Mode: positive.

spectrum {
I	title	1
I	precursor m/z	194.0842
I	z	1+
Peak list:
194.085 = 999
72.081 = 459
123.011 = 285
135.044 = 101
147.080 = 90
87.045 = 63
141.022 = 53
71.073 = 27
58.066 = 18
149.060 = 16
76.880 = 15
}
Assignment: Ion formula probably C7H16NO3S+. Confidence 0.77. tR 7.5 min. Energy setting: 35.
Peak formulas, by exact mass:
- 72.081 C4H10N+
- 87.045 C4H7O2+
- 123.011 C3H7O3S+
- 194.085 precursor

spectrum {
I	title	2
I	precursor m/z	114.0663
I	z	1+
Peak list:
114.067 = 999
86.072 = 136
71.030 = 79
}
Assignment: Tentatively Creatinine, CN1CC(=O)NC1=N (C4H7N3O, [M+H]+). Confidence 0.63. tR 7.8 min. Energy setting: 35.
Peak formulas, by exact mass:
- 86.072 C3H8N3+
- 114.067 precursor
Candidates, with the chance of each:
- 0.63 Creatinine, CN1CC(=O)NC1=N as [M+H]+
- 0.03 Creatine, CN(CC(=O)O)C(=N)N as [M+H-H2O]+
- 0.34 other

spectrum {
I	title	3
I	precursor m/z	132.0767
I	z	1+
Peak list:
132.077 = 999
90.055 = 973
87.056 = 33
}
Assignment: Likely Creatine, CN(CC(=O)O)C(=N)N (C4H9N3O2, [M+H]+). Class: Carboxylic acids and derivatives. Confidence 0.85. tR 7.7 min. Energy setting: 35.
Peak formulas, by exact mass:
- 90.055 C3H8NO2+
- 132.077 precursor
Candidates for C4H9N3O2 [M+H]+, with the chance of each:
- 0.85 Creatine, CN(CC(=O)O)C(=N)N
- 0.15 other

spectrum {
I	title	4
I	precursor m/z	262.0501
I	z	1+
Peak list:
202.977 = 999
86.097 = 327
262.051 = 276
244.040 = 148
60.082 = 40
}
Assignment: Precursor loses H2O to 244.040, C3H9N to 202.977. Formula candidates: C6H17NO6PS+ 0.44; C11H13NNaO3S+ 0.35; C10H14Cl2N3O+ 0.12. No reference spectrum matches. tR 8.0 min. Energy setting: 35.

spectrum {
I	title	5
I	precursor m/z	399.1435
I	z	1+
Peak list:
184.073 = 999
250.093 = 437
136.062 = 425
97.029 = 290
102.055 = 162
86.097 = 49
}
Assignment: Fragments with one fitting formula: 102.055 C4H8NO2+, 97.029 C5H5O2+. No confident formula. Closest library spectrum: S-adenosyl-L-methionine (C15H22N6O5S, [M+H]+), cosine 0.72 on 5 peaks; too weak to name it. tR 8.0 min. Energy setting: 35.

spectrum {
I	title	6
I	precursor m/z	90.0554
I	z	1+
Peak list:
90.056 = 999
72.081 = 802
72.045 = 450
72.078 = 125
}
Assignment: Ion C3H8NO2+, likely [M+H]+ of C3H7NO2; structure open. tR 7.8 min. Energy setting: 35.

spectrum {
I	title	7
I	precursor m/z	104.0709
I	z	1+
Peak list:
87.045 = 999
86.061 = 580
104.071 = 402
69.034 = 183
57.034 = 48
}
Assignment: Likely gamma-Aminobutyric acid, NCCCC(=O)O (C4H9NO2, [M+H]+). Confidence 0.75. tR 7.7 min. Energy setting: 35.
Peak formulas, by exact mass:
- 57.034 C3H5O+
- 69.034 C4H5O+
- 86.061 C4H8NO+
- 87.045 C4H7O2+
- 104.071 precursor
Candidates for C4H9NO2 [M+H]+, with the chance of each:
- 0.75 gamma-Aminobutyric acid, NCCCC(=O)O
- 0.25 other

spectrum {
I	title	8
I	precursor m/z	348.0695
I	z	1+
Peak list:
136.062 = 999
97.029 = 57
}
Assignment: Likely adenosine 5'-monophosphate, Nc1ncnc2c1ncn2C1OC(COP(=O)(O)O)C(O)C1O (C10H14N5O7P, [M+H]+). Confidence 0.78. tR 7.7 min. Energy setting: 35.
Peak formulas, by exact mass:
- 97.029 C5H5O2+
- 136.062 C5H6N5+ protonated adenine
Candidates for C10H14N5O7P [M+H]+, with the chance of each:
- 0.78 adenosine 5'-monophosphate, Nc1ncnc2c1ncn2C1OC(COP(=O)(O)O)C(O)C1O
- 0.04 2'-Adenylic acid, Nc1ncnc2c1ncn2C1OC(CO)C(O)C1OP(=O)(O)O
- 0.18 other

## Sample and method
Source: Mus musculus
Instrument: Thermo Q Exactive Orbitrap
Study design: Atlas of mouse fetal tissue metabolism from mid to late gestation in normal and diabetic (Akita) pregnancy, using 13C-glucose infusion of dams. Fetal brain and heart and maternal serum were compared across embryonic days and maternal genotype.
Genotype: wild type dam
Time: embryonic day 10
Health: normal pregnancy (euglycemic)
Treatment: 13C-glucose infusion of dam for 3 hours
Material: fetal brain
Project: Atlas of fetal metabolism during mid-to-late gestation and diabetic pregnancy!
